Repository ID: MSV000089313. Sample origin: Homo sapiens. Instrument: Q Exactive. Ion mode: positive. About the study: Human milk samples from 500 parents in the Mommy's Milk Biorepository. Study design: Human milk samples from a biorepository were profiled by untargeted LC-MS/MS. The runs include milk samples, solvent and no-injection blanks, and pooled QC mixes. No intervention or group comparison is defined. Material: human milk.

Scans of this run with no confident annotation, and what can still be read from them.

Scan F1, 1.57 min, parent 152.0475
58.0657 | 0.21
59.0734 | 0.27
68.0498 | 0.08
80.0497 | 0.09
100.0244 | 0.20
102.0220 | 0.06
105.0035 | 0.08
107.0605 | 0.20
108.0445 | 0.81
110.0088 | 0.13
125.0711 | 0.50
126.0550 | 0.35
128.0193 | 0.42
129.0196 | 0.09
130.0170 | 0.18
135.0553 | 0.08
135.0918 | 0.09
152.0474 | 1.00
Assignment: Low-mass fragments fit 108.0445 C6H6NO+, 80.0497 C5H6N+, 68.0498 C4H6N+.

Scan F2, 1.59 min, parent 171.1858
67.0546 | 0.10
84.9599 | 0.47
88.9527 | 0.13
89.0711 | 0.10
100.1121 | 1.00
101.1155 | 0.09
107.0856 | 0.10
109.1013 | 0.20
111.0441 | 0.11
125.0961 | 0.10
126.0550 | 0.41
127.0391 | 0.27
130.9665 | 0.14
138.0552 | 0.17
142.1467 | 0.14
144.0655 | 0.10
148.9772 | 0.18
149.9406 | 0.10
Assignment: Ion C10H23N2+, likely [M+H]+ of C10H22N2; structure open. Some main peaks are unassigned, so the spectrum may be mixed.

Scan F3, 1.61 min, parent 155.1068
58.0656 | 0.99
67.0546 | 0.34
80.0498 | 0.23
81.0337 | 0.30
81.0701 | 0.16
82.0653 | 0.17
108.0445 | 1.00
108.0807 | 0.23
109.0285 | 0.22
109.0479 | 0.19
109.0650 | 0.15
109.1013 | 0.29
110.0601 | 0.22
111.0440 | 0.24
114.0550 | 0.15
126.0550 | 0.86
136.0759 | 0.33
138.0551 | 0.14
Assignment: Ion C9H15O2+, likely [M+H]+ of C9H14O2; structure open. Some main peaks are unassigned, so the spectrum may be mixed.

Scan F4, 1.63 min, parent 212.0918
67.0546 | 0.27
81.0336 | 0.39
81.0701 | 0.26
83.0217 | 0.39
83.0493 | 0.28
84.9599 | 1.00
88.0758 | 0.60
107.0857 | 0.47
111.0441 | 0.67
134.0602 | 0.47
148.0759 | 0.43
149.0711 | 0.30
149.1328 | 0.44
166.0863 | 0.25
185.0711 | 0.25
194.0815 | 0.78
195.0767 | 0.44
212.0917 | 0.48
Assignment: Mass differences fit H2O to 194.0815, CH2O2 to 166.0863, CH2O2 + H2O to 148.0759, C5H7NO3 to 83.0493. Low-mass fragments fit 166.0863 C9H12NO2+, 111.0441 C6H7O2+, 107.0857 C8H11+, 88.0758 C4H10NO+, 83.0493 C5H7O+, 81.0701 C6H9+, 81.0336 C5H5O+, 67.0546 C5H7+.

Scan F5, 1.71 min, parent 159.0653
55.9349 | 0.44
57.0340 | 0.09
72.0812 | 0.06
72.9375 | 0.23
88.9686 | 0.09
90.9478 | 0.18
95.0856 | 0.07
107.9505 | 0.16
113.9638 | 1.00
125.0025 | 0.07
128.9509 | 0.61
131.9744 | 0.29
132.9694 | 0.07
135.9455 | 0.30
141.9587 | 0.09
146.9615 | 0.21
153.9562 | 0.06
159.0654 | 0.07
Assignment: Tentative composition C7H11O4+. May be an in-source fragment. Some main peaks are unassigned, so the spectrum may be mixed.

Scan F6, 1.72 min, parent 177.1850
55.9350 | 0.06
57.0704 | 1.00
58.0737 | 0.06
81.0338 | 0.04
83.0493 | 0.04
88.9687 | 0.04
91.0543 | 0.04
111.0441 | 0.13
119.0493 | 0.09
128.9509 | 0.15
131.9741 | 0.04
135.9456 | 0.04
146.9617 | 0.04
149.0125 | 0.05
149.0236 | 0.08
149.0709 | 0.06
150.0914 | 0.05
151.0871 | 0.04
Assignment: Tentative composition C10H25O2+.
Ranked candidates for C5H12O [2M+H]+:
- 0.30 Methyl tert-butyl ether, COC(C)(C)C
- 0.70 other
Annotated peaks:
- 57.0704 C4H9+

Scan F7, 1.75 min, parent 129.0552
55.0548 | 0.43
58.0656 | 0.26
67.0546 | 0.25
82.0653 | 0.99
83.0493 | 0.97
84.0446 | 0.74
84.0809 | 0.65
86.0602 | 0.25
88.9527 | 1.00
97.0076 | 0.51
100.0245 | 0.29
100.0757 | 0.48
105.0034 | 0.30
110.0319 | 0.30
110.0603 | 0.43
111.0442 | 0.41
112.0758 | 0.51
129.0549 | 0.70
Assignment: Mass differences fit H2O to 111.0442, CH2O2 to 83.0493, C2H2O3 to 55.0548. Low-mass fragments fit 111.0442 C6H7O2+, 84.0446 C4H6NO+, 83.0493 C5H7O+, 67.0546 C5H7+. Commonly read as 84.0446 (glutamate or glutamine fragment), though other structures fit.

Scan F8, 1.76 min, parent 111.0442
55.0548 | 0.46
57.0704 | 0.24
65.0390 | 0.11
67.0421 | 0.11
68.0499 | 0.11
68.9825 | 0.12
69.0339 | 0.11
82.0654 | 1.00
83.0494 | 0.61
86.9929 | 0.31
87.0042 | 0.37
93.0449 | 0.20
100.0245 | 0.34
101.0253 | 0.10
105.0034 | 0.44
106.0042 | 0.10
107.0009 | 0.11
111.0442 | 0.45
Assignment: Ion C6H7O2+, likely [M+H]+ of C6H6O2; structure open.

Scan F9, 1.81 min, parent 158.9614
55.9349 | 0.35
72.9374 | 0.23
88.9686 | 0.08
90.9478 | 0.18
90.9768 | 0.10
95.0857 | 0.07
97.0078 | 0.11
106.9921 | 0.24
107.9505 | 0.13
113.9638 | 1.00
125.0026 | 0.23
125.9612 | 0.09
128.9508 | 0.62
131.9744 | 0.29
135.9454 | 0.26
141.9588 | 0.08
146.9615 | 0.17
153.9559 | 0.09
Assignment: Reads as inorganic or metal-containing ion.

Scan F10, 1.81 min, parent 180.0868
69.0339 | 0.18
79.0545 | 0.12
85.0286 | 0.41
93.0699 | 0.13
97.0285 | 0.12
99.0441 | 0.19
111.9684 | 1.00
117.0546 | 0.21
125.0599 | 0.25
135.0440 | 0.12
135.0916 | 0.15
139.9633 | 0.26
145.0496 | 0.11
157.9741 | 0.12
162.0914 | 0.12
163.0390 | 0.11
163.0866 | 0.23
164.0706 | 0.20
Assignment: Tentative composition C6H14NO5+. Some main peaks are unassigned, so the spectrum may be mixed.

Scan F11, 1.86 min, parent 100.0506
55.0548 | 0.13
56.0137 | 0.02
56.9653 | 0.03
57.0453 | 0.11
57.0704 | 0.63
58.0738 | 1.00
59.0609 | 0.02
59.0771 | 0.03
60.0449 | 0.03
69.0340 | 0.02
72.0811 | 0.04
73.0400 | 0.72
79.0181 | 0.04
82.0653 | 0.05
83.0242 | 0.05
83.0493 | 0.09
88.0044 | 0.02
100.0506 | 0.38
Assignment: Ion C3H6N3O+, likely [M+H]+ of C3H5N3O; structure open. Some main peaks are unassigned, so the spectrum may be mixed.

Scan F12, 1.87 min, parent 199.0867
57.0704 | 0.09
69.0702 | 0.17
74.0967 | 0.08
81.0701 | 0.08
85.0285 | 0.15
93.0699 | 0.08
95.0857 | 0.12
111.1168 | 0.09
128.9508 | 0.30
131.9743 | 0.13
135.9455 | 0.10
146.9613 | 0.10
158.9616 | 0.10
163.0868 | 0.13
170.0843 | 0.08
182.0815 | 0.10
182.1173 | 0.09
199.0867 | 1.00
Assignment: Tentative composition C12H11N2O+. A better scan would help confirm this.

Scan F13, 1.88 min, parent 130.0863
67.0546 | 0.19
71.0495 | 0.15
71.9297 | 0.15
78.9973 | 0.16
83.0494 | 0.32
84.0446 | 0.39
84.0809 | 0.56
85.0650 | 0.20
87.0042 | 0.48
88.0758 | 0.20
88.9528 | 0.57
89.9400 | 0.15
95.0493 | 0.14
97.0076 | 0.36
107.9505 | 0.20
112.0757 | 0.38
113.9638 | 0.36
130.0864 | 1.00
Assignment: Ion C6H12NO2+, likely [M+H]+ of C6H11NO2; structure open.
Annotated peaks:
- 67.0546 C5H7+
- 71.0495 C4H7O+
- 83.0494 C5H7O+
- 84.0446 C4H6NO+
- 84.0809 C5H10N+
- 85.0650 C5H9O+
- 88.0758 C4H10NO+
- 95.0493 C6H7O+
- 112.0757 C6H10NO+
- 130.0864 C6H12NO2+ precursor

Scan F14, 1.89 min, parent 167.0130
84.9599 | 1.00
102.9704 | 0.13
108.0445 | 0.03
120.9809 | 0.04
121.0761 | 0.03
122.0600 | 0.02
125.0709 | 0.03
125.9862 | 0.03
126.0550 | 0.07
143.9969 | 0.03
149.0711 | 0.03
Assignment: Reads as calcium adduct ion (CaC5H7N2O2+).

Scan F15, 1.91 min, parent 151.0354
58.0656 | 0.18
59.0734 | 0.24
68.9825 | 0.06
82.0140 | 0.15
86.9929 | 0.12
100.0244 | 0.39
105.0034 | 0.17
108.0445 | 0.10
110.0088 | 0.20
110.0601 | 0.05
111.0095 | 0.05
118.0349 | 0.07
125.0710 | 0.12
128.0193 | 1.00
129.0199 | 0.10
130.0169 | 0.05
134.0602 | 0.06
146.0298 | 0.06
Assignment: Reads as magnesium adduct ion (MgC5H7N2O2+). A better scan would help confirm this.

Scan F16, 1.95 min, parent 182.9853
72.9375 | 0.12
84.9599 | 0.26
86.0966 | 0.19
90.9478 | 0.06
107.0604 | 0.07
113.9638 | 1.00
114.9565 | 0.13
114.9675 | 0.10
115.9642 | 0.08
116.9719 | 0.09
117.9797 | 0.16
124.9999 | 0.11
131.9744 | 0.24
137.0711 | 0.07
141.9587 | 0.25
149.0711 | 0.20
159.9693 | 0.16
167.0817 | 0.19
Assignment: Reads as iron adduct ion (FeC5H7N2O2+).

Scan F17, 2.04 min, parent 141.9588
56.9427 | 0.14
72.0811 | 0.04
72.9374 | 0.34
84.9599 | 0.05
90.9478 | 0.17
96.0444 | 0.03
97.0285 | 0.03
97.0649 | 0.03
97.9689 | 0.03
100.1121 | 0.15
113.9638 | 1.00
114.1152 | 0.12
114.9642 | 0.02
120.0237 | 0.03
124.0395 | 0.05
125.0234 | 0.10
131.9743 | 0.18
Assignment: Reads as inorganic or metal-containing ion.

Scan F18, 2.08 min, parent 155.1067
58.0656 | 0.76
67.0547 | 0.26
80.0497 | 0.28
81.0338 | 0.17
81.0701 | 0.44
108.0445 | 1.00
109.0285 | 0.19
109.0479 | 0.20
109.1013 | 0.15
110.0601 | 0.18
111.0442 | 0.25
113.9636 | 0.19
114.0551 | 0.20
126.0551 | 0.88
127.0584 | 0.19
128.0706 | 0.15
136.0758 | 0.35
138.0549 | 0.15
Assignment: Ion C9H15O2+, likely [M+H]+ of C9H14O2; structure open. Some main peaks are unassigned, so the spectrum may be mixed.

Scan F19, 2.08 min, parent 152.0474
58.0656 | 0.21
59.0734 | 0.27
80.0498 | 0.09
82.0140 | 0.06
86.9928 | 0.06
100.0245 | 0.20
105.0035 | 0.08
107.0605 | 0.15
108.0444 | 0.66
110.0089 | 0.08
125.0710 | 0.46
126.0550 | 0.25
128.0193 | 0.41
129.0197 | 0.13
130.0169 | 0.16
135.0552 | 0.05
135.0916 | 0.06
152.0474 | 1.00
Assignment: Tentative composition C6H11KNO+. Another ion of the same compound would help confirm this. Some main peaks are unassigned, so the spectrum may be mixed.

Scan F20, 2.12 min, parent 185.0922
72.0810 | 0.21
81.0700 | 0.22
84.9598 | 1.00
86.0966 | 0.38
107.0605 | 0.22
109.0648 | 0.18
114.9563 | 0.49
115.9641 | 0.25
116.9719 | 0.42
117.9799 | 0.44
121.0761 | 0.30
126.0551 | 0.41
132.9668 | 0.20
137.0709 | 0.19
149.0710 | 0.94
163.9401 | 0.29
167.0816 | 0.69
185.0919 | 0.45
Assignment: The ion is C8H13N2O3+.
Ranked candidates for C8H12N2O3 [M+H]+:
- 0.22 4-pyrazin-2-ylbutane-1,2,3-triol, OCC(O)C(O)Cc1cnccn1
- 0.06 3-[3-(hydroxymethyl)pyrazin-2-yl]propane-1,2-diol, OCc1nccnc1CC(O)CO
- 0.72 other
Annotated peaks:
- 72.0810 C4H10N+
- 81.0700 C6H9+
- 86.0966 C5H12N+
- 107.0605 C6H7N2+
- 109.0648 C7H9O+
- 121.0761 C7H9N2+
- 126.0551 C6H8NO2+
- 137.0709 C7H9N2O+
- 149.0710 C8H9N2O+
- 167.0816 C8H11N2O2+
- 185.0919 C8H13N2O3+ precursor

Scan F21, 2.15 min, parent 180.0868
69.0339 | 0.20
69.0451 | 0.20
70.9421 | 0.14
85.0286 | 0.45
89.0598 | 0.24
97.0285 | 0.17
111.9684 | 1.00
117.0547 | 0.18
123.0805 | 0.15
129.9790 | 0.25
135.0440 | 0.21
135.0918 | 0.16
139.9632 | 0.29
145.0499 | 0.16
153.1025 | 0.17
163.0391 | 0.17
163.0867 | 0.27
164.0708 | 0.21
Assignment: Tentative composition C6H14NO5+. Some main peaks are unassigned, so the spectrum may be mixed.

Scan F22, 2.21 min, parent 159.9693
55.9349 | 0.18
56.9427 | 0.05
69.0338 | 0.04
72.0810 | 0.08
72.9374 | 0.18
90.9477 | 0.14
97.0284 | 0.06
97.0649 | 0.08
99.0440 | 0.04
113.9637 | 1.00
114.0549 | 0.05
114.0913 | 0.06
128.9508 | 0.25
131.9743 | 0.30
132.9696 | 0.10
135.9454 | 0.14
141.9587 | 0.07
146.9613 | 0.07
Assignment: Reads as inorganic or metal-containing ion.

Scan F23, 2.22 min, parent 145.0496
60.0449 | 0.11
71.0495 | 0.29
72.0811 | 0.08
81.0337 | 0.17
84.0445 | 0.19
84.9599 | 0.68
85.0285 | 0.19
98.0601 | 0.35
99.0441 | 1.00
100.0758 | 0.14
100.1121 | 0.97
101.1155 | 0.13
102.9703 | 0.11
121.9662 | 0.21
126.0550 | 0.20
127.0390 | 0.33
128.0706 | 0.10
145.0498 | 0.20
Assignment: The ion is C6H9O4+. Some main peaks are unassigned, so the spectrum may be mixed.

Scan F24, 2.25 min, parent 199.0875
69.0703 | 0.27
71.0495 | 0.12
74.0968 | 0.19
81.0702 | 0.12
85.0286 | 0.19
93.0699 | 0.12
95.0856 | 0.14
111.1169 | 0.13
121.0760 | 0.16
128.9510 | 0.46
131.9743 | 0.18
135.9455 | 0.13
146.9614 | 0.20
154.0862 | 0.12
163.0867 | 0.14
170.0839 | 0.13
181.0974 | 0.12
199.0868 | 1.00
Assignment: Tentative composition C12H11N2O+. A better scan would help confirm this.

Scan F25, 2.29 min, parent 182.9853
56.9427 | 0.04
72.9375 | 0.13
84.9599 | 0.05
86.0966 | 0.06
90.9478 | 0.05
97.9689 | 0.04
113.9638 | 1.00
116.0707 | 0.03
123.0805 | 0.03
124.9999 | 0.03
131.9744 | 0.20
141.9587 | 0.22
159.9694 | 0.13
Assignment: Reads as inorganic or metal-containing ion.
